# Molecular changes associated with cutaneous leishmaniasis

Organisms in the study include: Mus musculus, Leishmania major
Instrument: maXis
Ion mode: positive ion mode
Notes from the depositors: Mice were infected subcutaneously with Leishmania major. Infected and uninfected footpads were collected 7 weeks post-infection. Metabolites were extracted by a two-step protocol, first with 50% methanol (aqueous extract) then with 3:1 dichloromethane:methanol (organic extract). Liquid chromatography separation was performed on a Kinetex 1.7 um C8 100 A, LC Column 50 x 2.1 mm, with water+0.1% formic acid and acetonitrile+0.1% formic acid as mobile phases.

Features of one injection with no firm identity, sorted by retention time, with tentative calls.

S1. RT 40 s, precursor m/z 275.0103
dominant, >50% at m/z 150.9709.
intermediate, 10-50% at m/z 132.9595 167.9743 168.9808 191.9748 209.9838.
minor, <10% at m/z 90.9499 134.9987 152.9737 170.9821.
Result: Likely inorganic or metal-containing ion.

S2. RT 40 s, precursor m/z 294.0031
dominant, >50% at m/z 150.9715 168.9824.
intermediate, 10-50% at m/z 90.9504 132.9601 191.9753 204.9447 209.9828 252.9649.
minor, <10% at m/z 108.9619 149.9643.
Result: Likely inorganic or metal-containing ion.

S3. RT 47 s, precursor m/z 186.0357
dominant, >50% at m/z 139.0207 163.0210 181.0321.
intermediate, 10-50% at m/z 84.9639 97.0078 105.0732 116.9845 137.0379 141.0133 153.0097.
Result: Neutral losses: CH3NO to 141.0133. Formula: undetermined. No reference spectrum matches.

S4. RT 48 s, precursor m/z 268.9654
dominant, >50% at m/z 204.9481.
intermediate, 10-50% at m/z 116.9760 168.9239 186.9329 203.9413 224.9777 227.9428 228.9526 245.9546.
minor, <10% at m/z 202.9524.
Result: Neutral losses: CO2 to 224.9777, CH2O2 + H2O to 204.9481. Formula: undetermined. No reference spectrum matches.

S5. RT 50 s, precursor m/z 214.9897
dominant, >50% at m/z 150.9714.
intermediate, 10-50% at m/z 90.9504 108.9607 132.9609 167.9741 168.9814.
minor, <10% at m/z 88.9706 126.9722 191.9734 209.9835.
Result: Likely inorganic or metal-containing ion.

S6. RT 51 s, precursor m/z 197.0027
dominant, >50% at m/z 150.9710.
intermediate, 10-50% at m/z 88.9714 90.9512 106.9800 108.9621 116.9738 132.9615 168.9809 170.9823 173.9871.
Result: Likely inorganic or metal-containing ion.

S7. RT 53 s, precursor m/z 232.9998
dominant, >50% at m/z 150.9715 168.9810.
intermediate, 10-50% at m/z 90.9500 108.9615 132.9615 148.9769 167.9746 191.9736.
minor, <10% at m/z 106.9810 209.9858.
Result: Likely inorganic or metal-containing ion.

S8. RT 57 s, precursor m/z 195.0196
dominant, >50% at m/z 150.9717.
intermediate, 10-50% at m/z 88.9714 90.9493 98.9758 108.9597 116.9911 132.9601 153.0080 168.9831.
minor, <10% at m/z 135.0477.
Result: Likely inorganic or metal-containing ion.
